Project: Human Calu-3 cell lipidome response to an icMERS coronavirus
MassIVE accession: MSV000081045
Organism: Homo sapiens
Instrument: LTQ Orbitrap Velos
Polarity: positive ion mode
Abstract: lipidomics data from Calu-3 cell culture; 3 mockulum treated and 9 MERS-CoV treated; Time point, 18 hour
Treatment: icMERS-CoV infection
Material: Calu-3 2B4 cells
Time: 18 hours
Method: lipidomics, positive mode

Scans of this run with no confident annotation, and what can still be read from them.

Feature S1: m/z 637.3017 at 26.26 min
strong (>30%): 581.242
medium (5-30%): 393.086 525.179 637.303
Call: Precursor loses C4H8 to 581.242. Ranked ion formulas (unconfirmed): C27H50NaO15+ (100% of fragment height). Top candidate: [M+Na]+ of C27H50O15. Under C27H50NaO15+: fragment formulas: 581.242 C23H42NaO15+, 525.179 C19H34NaO15+, 393.086 C11H21O15+.

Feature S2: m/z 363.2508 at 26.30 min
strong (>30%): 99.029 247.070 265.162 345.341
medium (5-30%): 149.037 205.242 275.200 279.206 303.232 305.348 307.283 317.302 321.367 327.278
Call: Best ion formula, uncertain: C22H35O4+. Much of the strong signal is not assigned to this ion.

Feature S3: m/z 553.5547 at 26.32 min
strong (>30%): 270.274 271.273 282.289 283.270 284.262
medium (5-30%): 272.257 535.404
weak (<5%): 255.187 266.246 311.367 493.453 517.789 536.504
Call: Best ion formula, uncertain: C35H71N2O2+. The selected precursor is its M+2 isotope peak.

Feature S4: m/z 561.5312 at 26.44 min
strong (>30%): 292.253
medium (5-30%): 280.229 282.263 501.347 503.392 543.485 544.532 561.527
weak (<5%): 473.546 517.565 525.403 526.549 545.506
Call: Best ion formula, uncertain: C34H70N2NaO2+. Another ion of the same compound would help confirm this.

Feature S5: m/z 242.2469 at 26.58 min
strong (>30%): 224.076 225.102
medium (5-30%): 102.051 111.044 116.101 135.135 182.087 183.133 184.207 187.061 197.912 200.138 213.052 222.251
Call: Best ion formula, uncertain: C15H32NO+. This scan alone may not settle the call. Much of the strong signal is not assigned to this ion.

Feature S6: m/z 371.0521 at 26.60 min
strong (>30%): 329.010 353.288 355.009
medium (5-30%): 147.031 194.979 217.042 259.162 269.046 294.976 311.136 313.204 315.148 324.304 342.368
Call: Likely metal adduct ion. This scan alone may not settle the call.

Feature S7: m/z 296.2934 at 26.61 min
strong (>30%): 296.294 [C19H38NO+ precursor]
medium (5-30%): 95.085 [C7H11+] 97.101 [C7H13+] 109.101 [C8H13+] 111.117 [C8H15+] 114.091 [C6H12NO+] 128.107 [C7H14NO+] 135.117 [C10H15+] 142.123 [C8H16NO+] 149.132 [C11H17+] 163.148 261.257 [C19H33+ (H2O + NH3 lost)] 279.268 [C19H35O+ (NH3 lost)]
weak (<5%): 156.138 [C9H18NO+]
Call: Likely the lipid FA 19:1 amide (C19H37NO, [M+H]+).

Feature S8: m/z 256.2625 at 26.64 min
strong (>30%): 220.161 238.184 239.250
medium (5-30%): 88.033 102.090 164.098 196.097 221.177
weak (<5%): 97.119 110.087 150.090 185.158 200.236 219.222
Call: Best ion formula, uncertain: C16H34NO+. This scan alone may not settle the call. Much of the strong signal is not assigned to this ion.

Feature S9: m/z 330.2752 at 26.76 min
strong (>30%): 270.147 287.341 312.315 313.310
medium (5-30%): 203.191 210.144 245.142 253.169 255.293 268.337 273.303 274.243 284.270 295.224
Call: The ion is C20H37NNaO+. Another ion of the same compound would help confirm this.

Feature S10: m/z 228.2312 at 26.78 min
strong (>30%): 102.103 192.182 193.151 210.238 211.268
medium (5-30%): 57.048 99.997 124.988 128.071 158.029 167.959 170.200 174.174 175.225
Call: Unassigned.

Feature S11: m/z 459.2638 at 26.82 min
strong (>30%): 347.140 [C19H24O4P+] 403.202 [C23H32O4P+ (C4H8 lost)]
medium (5-30%): 291.078 [C15H16O4P+]
Call: Best ion formula, uncertain: C27H40O4P+.

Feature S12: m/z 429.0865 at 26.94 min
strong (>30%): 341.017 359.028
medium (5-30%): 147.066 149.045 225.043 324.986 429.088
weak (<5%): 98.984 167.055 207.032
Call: Likely siloxane background ion.

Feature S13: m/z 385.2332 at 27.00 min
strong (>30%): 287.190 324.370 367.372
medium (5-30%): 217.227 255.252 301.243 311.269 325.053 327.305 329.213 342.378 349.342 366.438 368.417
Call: The ion is C22H34NaO4+. This scan alone may not settle the call.

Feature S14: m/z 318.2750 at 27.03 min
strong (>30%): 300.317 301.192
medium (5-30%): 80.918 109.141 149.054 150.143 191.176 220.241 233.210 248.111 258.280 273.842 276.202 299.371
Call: Best ion formula, uncertain: C19H37NNaO+. Another ion of the same compound would help confirm this. Much of the strong signal is not assigned to this ion.

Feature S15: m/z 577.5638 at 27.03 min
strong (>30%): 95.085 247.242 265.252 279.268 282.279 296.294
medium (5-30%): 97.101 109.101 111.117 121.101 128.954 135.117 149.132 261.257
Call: By mass alone: 149.132 C11H17+, 135.117 C10H15+, 121.101 C9H13+, 111.117 C8H15+, 109.101 C8H13+, 97.101 C7H13+, 95.085 C7H11+. Ranked ion formulas (unconfirmed): C37H73N2O2+ (85% of fragment height).

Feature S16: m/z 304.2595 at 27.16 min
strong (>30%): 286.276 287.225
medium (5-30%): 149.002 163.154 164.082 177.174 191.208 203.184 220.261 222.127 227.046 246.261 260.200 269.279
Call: The ion is C18H35NNaO+. Another ion of the same compound would help confirm this.

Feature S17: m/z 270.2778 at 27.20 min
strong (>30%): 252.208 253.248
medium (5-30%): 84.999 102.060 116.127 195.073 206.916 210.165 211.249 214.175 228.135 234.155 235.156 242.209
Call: Best ion formula, uncertain: C17H36NO+.

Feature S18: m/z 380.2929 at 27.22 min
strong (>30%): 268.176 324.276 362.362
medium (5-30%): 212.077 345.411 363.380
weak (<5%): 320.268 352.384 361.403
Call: The ion is C26H38NO+. This scan alone may not settle the call. Much of the strong signal is not assigned to this ion.

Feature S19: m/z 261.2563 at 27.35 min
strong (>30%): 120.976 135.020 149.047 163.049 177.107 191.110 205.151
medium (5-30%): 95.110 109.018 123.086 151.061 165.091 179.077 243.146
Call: The ion is C19H33+. This scan alone may not settle the call. Much of the strong signal is not assigned to this ion.

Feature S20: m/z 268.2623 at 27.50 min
strong (>30%): 268.263 [C17H34NO+ precursor]
medium (5-30%): 95.085 [C7H11+] 97.101 [C7H13+] 109.101 [C8H13+] 111.117 [C8H15+] 114.091 [C6H12NO+] 121.101 [C9H13+] 128.107 [C7H14NO+] 135.117 [C10H15+] 142.122 [C8H16NO+] 149.132 163.148 233.226 [C17H29+ (H2O + NH3 lost)] 251.236 [C17H31O+ (NH3 lost)]
Call: Tentatively the lipid FA 17:1 amide (C17H33NO, [M+H]+).

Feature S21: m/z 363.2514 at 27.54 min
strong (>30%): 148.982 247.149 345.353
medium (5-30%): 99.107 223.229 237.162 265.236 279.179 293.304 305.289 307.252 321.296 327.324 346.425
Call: The ion is C22H35O4+. This scan alone may not settle the call.

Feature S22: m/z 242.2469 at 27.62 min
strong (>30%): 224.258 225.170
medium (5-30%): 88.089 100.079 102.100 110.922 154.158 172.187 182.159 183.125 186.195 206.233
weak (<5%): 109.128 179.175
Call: Best ion formula, uncertain: C15H32NO+. This scan alone may not settle the call. Much of the strong signal is not assigned to this ion.

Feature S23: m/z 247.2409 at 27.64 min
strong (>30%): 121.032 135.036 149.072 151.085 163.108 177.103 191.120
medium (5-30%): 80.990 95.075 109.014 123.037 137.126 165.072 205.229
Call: The ion is C18H31+. This scan alone may not settle the call. Much of the strong signal is not assigned to this ion.

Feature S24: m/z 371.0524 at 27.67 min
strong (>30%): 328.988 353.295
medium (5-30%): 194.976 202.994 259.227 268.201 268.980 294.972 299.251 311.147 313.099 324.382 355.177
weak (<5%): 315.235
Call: Likely metal adduct ion. This scan alone may not settle the call.

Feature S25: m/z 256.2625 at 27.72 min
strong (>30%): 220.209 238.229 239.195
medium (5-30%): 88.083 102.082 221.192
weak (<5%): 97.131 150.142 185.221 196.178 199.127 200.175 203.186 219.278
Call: Best ion formula, uncertain: C16H34NO+. Much of the strong signal is not assigned to this ion.

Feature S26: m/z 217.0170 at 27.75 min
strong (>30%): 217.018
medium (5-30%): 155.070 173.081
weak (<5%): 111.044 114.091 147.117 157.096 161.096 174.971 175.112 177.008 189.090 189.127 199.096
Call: By mass alone: 111.044 C6H7O2+.

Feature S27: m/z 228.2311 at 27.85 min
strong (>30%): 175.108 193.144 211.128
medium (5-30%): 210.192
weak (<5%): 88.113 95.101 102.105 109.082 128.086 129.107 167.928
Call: The ion is C14H30NO+. This scan alone may not settle the call. Much of the strong signal is not assigned to this ion.

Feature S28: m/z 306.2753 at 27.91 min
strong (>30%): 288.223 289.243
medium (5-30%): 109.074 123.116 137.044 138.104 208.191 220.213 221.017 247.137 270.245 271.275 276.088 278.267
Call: Best ion formula, uncertain: C18H37NNaO+. Another ion of the same compound would help confirm this. Much of the strong signal is not assigned to this ion.

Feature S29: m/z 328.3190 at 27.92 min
strong (>30%): 310.310 [C20H40NO+ (H2O lost)] 311.294 [C20H39O2+ (NH3 lost)] 328.321 [C20H42NO2+ precursor]
medium (5-30%): 95.085 [C7H11+] 109.101 [C8H13+] 298.310 [C19H40NO+ (CH2O lost)]
weak (<5%): 97.101 [C7H13+] 111.117 [C8H15+] 123.117 [C9H15+] 137.133 156.175 [C10H22N+] 212.237 [C14H30N+] 267.268 [C18H35O+ (C2H7NO lost)] 300.326 [C19H42NO+ (CO lost)]
Call: [M+H]+ of C20H41NO2; probably NAE 18:0, CCCCCCCCCCCCCCCCCC(=O)NCCO or a near isomer.
Possible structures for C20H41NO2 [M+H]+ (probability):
  NAE 18:0, CCCCCCCCCCCCCCCCCC(=O)NCCO 0.72
  not listed 0.28
